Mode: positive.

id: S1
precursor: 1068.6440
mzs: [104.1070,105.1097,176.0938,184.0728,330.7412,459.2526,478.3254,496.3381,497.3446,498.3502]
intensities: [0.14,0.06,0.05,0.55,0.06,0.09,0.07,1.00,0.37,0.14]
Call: Tentatively the lipid LPS 18:0 (C24H48NO9P, [2M+NH4]+). This ion alone may not settle the call. (p = 0.59). tR 6.1 min.

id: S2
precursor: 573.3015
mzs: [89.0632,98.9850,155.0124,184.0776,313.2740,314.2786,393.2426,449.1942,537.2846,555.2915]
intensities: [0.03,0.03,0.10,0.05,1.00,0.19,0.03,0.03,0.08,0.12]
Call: Mass differences fit H2O to 555.2915. Tentatively the lipid LPI 16:0 (C25H49O12P, [M+H]+). This scan alone may not settle the call. (p = 0.66). tR 5.9 min.

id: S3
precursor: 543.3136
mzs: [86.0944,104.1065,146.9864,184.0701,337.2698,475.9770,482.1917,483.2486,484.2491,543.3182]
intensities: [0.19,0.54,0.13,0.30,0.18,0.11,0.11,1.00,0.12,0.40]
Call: Tentative composition C24H43N6O8+. The call may need more than this one scan. tR 5.8 min.

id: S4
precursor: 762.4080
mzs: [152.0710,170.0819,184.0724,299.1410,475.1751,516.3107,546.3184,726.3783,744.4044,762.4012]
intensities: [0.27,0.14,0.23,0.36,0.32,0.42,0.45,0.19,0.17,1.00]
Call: Low-mass fragments fit 170.0819 C8H12NO3+, 152.0710 C8H10NO2+. No formula scored well. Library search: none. tR 5.6 min.

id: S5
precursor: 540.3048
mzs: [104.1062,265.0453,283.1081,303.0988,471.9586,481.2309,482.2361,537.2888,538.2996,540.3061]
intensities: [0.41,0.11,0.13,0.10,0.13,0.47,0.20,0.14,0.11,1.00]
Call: Mass differences fit C3H9N to 481.2309. Ion formula C26H48NNaO7P+; adduct and structure open. This ion alone may not settle the call. tR 5.5 min.

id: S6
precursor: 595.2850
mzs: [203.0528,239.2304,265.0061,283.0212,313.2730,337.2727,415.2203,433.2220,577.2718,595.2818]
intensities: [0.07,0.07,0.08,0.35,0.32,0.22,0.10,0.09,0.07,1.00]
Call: Mass differences fit C6H12O6 to 415.2203. No formula scored well. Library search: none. tR 6.0 min.

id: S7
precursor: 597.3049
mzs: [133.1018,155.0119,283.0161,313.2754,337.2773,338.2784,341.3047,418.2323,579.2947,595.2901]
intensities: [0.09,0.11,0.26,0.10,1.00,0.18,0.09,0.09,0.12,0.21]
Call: Mass differences fit H2O to 579.2947. Tentative composition C27H50O12P+. This scan alone may not settle the call. tR 5.8 min.

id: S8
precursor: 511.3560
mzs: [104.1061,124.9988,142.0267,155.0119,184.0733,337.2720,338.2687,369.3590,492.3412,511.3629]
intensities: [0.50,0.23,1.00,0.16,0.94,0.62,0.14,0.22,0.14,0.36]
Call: No formula scored well. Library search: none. tR 6.5 min.

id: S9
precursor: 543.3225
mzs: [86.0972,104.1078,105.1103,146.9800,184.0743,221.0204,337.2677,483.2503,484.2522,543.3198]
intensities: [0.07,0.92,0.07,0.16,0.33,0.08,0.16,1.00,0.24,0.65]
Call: Tentative composition C26H50NNaO7P+. The selected precursor is its M+1 isotope peak. (p = 0.57). tR 5.8 min.

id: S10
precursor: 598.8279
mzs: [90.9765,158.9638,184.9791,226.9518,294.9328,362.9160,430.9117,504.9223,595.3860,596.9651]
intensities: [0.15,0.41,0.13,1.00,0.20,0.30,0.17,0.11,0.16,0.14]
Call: Reads as inorganic or metal-containing ion. (p = 0.65). tR 9.7 min.

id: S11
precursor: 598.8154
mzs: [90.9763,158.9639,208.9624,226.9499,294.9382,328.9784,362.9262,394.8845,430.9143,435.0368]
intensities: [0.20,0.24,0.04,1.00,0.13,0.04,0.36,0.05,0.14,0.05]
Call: Reads as inorganic or metal-containing ion. (p = 0.65). tR 10.1 min.

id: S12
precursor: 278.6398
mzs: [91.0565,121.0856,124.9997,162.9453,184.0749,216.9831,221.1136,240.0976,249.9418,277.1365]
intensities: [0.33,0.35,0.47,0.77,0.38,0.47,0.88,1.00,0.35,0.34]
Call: No formula scored well. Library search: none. tR 5.5 min.

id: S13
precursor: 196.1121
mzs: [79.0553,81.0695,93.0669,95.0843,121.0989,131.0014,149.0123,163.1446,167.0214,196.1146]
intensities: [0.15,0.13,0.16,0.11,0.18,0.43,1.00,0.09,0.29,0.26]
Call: Tentative composition C14H14N+. May be an in-source fragment. Much of the strong signal is not assigned to this ion. tR 6.4 min.

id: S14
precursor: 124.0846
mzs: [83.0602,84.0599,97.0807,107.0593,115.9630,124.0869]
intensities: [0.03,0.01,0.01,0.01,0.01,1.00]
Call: Mass differences fit NH3 to 107.0593. Tentative composition C6H10N3+. tR 10.1 min.

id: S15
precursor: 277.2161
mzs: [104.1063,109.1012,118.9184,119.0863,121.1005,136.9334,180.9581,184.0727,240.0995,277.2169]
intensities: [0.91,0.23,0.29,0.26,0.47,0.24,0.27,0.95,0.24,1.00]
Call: Low-mass fragments fit 109.1012 C8H13+. No formula scored well. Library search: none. tR 5.9 min.

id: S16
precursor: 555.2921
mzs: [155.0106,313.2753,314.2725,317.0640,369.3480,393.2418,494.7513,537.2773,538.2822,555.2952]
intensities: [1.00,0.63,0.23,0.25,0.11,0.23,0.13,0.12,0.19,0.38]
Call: Tentative composition C25H48O11P+. This ion alone may not settle the call. tR 6.0 min.

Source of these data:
Species: Homo sapiens
Acquired on: impact
Study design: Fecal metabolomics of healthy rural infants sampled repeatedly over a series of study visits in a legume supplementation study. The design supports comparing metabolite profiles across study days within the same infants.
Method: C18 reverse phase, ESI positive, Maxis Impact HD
Clinical group: healthy
Material: feces
Time: day 0
Extract: ethanol-water (9:1)
Dataset: Malawi Legume Study
Repository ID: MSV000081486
